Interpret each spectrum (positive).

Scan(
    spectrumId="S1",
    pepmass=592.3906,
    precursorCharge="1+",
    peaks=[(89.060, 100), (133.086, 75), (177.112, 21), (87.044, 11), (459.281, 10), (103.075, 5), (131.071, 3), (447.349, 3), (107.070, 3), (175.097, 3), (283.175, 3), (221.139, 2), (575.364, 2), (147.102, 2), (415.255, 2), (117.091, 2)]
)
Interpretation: Tentatively OCCOCCOCCOCCOCCOCCCCOCCOCCOCCOCCOCCOCCO or a related isomer (C26H54O13, [M+NH4]+). Likely class: Organooxygen compounds. RT 307 s.
Ranked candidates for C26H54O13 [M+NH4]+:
  0.30 CCOCCOCCOCCOCCOCCOCCOCCOCCOCCOCCOCCOCCO
  0.05 OCCOCCOCCOCCOCCOCCCCOCCOCCOCCOCCOCCOCCO
  0.65 other
Annotated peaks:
  m/z 459.281 C20H43O11+
  m/z 177.112 C8H17O4+
  m/z 133.086 C6H13O3+
  m/z 103.075 C5H11O2+
  m/z 89.060 C4H9O2+
  m/z 87.044 C4H7O2+

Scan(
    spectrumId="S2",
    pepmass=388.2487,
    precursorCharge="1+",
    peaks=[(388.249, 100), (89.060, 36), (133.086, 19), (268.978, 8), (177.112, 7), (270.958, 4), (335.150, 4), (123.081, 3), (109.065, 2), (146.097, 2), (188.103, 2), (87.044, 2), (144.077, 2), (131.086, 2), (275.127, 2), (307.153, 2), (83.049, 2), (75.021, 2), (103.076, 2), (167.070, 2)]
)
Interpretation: Tentative composition C23H34NO4+. RT 313 s.
Annotated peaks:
  m/z 388.249 C23H34NO4+ (precursor)
  m/z 167.070 C9H11O3+
  m/z 146.097 C10H12N+
  m/z 131.086 C10H11+
  m/z 123.081 C8H11O+
  m/z 109.065 C7H9O+
  m/z 103.076 C5H11O2+
  m/z 87.044 C4H7O2+
  m/z 83.049 C5H7O+

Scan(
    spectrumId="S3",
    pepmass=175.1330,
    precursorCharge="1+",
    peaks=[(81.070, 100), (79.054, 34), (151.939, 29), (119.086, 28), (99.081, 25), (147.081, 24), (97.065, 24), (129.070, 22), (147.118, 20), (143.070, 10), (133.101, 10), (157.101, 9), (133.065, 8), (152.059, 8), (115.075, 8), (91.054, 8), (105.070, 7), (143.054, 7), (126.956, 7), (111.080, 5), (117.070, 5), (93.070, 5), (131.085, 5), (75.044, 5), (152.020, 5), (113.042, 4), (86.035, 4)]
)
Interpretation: C9H19O3+; most likely C9H18O3 as [M+H]+. No structure assigned. RT 296 s.
Annotated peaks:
  m/z 115.075 C6H11O2+ (C3H8O lost)
  m/z 111.080 C7H11O+ (C2H8O2 lost)
  m/z 105.070 C8H9+ (CH10O3 lost)
  m/z 99.081 C6H11O+ (C3H8O2 lost)
  m/z 97.065 C6H9O+ (C3H10O2 lost)
  m/z 93.070 C7H9+ (C2H10O3 lost)
  m/z 91.054 C7H7+ (C2H12O3 lost)
  m/z 81.070 C6H9+ (C3H10O3 lost)
  m/z 79.054 C6H7+ (C3H12O3 lost)
  m/z 75.044 C3H7O2+

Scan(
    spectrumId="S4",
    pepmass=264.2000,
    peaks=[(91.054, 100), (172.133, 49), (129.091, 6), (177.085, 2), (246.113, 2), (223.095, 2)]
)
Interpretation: Formula candidates: C13H30NO2S+ (83% of fragment height). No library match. RT 281 s.

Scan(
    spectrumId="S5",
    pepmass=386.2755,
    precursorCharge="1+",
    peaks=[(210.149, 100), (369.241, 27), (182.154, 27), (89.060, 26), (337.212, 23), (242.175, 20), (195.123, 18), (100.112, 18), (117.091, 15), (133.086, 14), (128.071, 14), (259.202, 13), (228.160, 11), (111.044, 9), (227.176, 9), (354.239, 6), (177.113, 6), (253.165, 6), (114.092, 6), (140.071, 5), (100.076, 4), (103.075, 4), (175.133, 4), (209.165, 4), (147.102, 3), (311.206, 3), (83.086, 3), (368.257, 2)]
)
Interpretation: Tentative composition C17H40NO8+. Likely class: Organooxygen compounds. A better scan would help confirm this. RT 283 s.
Annotated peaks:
  m/z 253.165 C11H25O6+
  m/z 210.149 C12H20NO2+
  m/z 195.123 C8H19O5+
  m/z 182.154 C11H20NO+
  m/z 177.113 C8H17O4+
  m/z 175.133 C9H19O3+
  m/z 133.086 C6H13O3+
  m/z 117.091 C6H13O2+
  m/z 111.044 C6H7O2+
  m/z 103.075 C5H11O2+
  m/z 89.060 C4H9O2+

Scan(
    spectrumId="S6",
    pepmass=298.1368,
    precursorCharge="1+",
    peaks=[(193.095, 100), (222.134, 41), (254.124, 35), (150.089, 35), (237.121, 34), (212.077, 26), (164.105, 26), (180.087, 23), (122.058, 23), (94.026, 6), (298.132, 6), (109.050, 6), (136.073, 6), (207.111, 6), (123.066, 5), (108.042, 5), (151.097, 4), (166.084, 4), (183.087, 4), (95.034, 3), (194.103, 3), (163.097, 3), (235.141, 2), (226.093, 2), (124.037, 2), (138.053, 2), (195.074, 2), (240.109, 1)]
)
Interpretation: C11H21N3NaO5+; most likely C11H21N3O5 as [M+Na]+. No structure assigned. Another ion of the same compound would help confirm this. RT 290 s.
Annotated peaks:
  m/z 237.121 C10H18N2NaO3+ (CH3NO2 lost)
  m/z 222.134 C9H20NO5+ (C2HN2Na lost)
  m/z 207.111 C9H16N2NaO2+ (C2H5NO3 lost)
  m/z 193.095 C8H14N2NaO2+
  m/z 180.087 C6H14NO5+
  m/z 164.105 C8H15NNaO+
  m/z 151.097 C6H15O4+
  m/z 150.089 C7H13NNaO+
  m/z 136.073 C6H11NNaO+
  m/z 123.066 C4H11O4+
  m/z 122.058 C5H9NNaO+
  m/z 109.050 C3H9O4+
  m/z 108.042 C4H7NNaO+
  m/z 94.026 C3H5NNaO+

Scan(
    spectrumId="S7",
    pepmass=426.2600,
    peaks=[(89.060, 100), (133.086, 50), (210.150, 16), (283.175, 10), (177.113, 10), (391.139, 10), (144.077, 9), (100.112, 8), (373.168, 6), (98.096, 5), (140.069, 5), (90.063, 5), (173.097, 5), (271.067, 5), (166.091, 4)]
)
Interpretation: Formula candidates: C21H36N3O6+ (59% of fragment height). If right, neutral C21H35N3O6, [M+H]+. Assuming C21H36N3O6+: fragment formulas: 210.150 C12H20NO2+, 173.097 C12H13O+, 144.077 C5H10N3O2+, 100.112 C6H14N+, 98.096 C6H12N+. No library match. RT 312 s.

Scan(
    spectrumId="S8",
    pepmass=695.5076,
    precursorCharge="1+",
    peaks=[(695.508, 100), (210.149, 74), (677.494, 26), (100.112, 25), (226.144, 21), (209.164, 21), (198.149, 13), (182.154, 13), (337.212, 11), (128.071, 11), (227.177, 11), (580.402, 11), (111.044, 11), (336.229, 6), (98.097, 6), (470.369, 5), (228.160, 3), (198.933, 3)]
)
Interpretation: Small ions: 128.071 C6H10NO2+, 111.044 C6H7O2+, 100.112 C6H14N+, 98.097 C6H12N+. No formula scored well. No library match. RT 311 s.

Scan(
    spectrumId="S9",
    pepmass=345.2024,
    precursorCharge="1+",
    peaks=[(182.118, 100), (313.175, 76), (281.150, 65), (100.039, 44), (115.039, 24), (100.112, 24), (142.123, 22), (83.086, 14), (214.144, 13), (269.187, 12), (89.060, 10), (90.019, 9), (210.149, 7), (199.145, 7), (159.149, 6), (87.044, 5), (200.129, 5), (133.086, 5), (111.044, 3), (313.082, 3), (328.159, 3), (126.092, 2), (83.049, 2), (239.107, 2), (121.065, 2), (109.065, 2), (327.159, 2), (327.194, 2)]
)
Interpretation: [M+H]+ of C16H28N2O6; best candidate, uncertain: COC(=O)CCC(=O)NCCCCCCNC(=O)CCC(=O)OC. RT 286 s.
Ranked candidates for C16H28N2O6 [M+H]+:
  0.69 COC(=O)CCC(=O)NCCCCCCNC(=O)CCC(=O)OC
  0.31 other
Annotated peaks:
  m/z 313.175 C15H25N2O5+ (CH4O lost)
  m/z 281.150 C14H21N2O4+ (C2H8O2 lost)
  m/z 269.187 C14H25N2O3+ (C2H4O3 lost)
  m/z 214.144 C11H20NO3+
  m/z 210.149 C12H20NO2+
  m/z 200.129 C10H18NO3+
  m/z 199.145 C10H19N2O2+
  m/z 182.118 C10H16NO2+
  m/z 159.149 C8H19N2O+
  m/z 142.123 C8H16NO+
  m/z 133.086 C6H13O3+
  m/z 115.039 C5H7O3+
  m/z 100.112 C6H14N+
  m/z 100.039 C4H6NO2+
  m/z 90.019 C2H4NO3+
  m/z 89.060 C4H9O2+
  m/z 87.044 C4H7O2+
  m/z 83.086 C6H11+

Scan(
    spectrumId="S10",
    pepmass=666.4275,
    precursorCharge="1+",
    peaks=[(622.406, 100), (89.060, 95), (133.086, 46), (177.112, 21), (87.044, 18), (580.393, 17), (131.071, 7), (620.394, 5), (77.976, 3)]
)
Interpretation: C29H64NO15+; most likely C29H60O15 as [M+NH4]+. No structure assigned. Likely class: Organooxygen compounds. RT 302 s.
Ranked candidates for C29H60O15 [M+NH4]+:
  0.16 COCCOCCOCCOCCOCCOCCOCCOCCOCCOCCOCCOCCOCCOCCO
  0.06 OCCOCCOCCOCCOCCOCCOCCCOCCOCCOCCOCCOCCOCCOCCO (in silico)
  0.78 other
Annotated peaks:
  m/z 177.112 C8H17O4+
  m/z 133.086 C6H13O3+
  m/z 131.071 C6H11O3+
  m/z 89.060 C4H9O2+
  m/z 87.044 C4H7O2+

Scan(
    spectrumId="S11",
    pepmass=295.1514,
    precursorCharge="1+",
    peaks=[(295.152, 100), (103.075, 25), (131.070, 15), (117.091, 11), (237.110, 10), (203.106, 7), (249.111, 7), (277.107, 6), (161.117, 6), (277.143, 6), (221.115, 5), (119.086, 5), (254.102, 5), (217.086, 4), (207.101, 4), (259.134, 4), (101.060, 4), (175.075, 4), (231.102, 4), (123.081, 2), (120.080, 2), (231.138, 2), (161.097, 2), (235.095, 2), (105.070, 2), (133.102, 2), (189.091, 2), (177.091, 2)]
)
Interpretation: Tentative composition C14H24NaO5+. Another ion of the same compound would help confirm this. RT 281 s.
Annotated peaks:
  m/z 295.152 C14H24NaO5+ (precursor)
  m/z 237.110 C11H18NaO4+ (C3H6O lost)
  m/z 221.115 C11H18NaO3+ (C3H6O2 lost)
  m/z 207.101 C12H15O3+ (C2H9NaO2 lost)
  m/z 189.091 C12H13O2+
  m/z 177.091 C11H13O2+
  m/z 175.075 C11H11O2+
  m/z 161.117 C8H17O3+
  m/z 161.097 C11H13O+
  m/z 133.102 C10H13+
  m/z 131.070 C6H11O3+
  m/z 123.081 C8H11O+
  m/z 119.086 C9H11+
  m/z 117.091 C6H13O2+
  m/z 105.070 C8H9+
  m/z 103.075 C5H11O2+
  m/z 101.060 C5H9O2+

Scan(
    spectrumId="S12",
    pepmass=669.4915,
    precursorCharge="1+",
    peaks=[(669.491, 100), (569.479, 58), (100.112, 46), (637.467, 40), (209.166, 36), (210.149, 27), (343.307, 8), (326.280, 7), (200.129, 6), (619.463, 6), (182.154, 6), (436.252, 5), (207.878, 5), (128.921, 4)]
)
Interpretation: Neutral losses: CH4O to 637.467. Small ions: 100.112 C6H14N+. No formula scored well. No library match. RT 280 s.

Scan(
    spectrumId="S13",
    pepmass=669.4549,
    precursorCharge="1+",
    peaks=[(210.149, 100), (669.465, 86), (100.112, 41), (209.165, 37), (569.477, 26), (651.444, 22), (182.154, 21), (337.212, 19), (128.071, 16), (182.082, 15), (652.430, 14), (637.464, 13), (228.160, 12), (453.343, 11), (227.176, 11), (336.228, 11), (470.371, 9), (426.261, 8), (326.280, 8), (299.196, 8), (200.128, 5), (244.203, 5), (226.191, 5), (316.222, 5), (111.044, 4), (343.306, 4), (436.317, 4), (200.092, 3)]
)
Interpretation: Neutral losses: NH3 to 652.430, H2O to 651.444. Small ions: 128.071 C6H10NO2+, 100.112 C6H14N+. No formula scored well. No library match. RT 276 s.

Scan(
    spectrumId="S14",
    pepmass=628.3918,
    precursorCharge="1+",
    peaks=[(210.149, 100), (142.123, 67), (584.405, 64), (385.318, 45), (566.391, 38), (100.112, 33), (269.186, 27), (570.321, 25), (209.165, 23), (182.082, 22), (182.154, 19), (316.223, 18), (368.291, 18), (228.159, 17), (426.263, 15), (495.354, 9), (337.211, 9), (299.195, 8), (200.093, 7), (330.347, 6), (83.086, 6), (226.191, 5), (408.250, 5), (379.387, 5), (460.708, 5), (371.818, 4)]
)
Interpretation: Small ions: 142.123 C8H16NO+, 100.112 C6H14N+, 83.086 C6H11+. No formula scored well. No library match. RT 278 s.

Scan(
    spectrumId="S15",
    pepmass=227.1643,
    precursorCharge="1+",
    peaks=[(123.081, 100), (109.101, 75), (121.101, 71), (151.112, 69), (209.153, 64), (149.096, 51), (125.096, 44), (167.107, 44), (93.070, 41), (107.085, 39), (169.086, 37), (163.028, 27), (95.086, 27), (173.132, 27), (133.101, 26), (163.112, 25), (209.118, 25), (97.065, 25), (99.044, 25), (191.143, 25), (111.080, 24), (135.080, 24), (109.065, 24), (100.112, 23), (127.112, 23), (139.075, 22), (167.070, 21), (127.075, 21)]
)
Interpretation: C13H23O3+; most likely C13H22O3 as [M+H]+. No structure assigned. RT 291 s.
Ranked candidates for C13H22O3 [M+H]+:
  0.18 6,6-dimethyl-2,5,10-undecanetrione, CC(=O)CCCC(C)(C)C(=O)CCC(C)=O
  0.82 other
Annotated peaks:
  m/z 209.153 C13H21O2+ (H2O lost)
  m/z 191.143 C13H19O+ (2 H2O lost)
  m/z 173.132 C13H17+ (3 H2O lost)
  m/z 169.086 C9H13O3+ (C4H10 lost)
  m/z 167.107 C10H15O2+ (C3H8O lost)
  m/z 163.112 C11H15O+ (C2H8O2 lost)
  m/z 151.112 C10H15O+ (C3H8O2 lost)
  m/z 149.096 C10H13O+ (C3H10O2 lost)
  m/z 139.075 C8H11O2+ (C5H12O lost)
  m/z 133.101 C10H13+ (C3H10O3 lost)
  m/z 127.112 C8H15O+
  m/z 127.075 C7H11O2+
  m/z 125.096 C8H13O+
  m/z 123.081 C8H11O+
  m/z 121.101 C9H13+
  m/z 111.080 C7H11O+
  m/z 109.101 C8H13+
  m/z 109.065 C7H9O+
  m/z 107.085 C8H11+
  m/z 99.044 C5H7O2+
  m/z 97.065 C6H9O+
  m/z 95.086 C7H11+
  m/z 93.070 C7H9+

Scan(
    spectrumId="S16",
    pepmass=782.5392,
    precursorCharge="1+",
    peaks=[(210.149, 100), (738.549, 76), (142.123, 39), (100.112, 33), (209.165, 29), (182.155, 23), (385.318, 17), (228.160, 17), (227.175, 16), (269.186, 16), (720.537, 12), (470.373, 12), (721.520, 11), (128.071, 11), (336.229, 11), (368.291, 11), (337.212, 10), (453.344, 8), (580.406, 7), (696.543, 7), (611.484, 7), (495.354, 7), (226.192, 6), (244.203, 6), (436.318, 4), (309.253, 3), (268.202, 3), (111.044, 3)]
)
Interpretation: Neutral losses: CO2 to 738.549. Small ions: 142.123 C8H16NO+, 128.071 C6H10NO2+, 100.112 C6H14N+. No formula scored well. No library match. RT 306 s.

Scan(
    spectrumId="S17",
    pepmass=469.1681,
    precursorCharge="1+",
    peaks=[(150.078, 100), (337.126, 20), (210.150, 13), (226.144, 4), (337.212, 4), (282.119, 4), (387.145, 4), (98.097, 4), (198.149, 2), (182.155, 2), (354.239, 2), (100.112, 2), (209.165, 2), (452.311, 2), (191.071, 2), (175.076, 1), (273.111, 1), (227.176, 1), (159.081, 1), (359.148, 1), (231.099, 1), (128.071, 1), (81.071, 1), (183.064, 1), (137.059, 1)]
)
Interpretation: Neutral losses: C5H8O4 to 337.126. Small ions: 150.078 C6H8N5+. Formula candidates: C18H25N6O9+ (82% of fragment height). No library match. RT 274 s.

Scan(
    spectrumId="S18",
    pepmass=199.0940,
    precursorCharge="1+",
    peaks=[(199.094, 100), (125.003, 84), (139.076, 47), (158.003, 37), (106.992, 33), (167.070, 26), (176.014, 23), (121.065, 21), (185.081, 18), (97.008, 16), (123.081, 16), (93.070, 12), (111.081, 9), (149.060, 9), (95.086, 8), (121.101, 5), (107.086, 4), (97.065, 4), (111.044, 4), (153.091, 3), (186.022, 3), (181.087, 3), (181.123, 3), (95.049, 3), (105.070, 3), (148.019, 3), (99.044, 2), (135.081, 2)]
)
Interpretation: The ion is C8H16NaO4+. Another ion of the same compound would help confirm this. Much of the strong signal is not assigned to this ion. RT 312 s.

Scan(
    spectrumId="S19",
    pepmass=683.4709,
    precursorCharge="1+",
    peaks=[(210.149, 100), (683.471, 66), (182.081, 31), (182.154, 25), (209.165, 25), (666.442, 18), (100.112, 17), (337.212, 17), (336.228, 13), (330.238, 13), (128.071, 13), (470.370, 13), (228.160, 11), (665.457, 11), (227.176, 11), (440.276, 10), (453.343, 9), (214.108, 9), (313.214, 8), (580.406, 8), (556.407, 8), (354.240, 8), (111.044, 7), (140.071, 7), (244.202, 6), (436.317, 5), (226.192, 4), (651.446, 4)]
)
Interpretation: Tentative composition C34H63N6O8+. A better scan would help confirm this. RT 300 s.
Annotated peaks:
  m/z 683.471 C34H63N6O8+ (precursor)
  m/z 666.442 C34H60N5O8+ (NH3 lost)
  m/z 651.446 C33H59N6O7+ (CH4O lost)
  m/z 580.406 C30H54N5O6+
  m/z 556.407 C28H54N5O6+
  m/z 470.370 C24H48N5O4+
  m/z 440.276 C22H38N3O6+
  m/z 436.317 C24H42N3O4+
  m/z 354.240 C18H32N3O4+
  m/z 337.212 C18H29N2O4+
  m/z 336.228 C18H30N3O3+
  m/z 330.238 C16H32N3O4+
  m/z 244.202 C12H26N3O2+
  m/z 228.160 C12H22NO3+
  m/z 227.176 C12H23N2O2+
  m/z 226.192 C12H24N3O+
  m/z 210.149 C12H20NO2+
  m/z 209.165 C12H21N2O+
  m/z 182.154 C11H20NO+
  m/z 182.081 C9H12NO3+
  m/z 140.071 C7H10NO2+
  m/z 128.071 C6H10NO2+
  m/z 111.044 C6H7O2+
  m/z 100.112 C6H14N+

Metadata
Sample origin: Pseudo-nitzschia multiseries
Mass spectrometer: Q-Exactive
Study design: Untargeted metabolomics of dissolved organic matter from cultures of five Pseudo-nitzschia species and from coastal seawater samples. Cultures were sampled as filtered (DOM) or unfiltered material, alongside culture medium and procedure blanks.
Extract: filtered (DOM)
Material: culture dissolved organic matter
Project: Pseudonitzschia Metabolomes
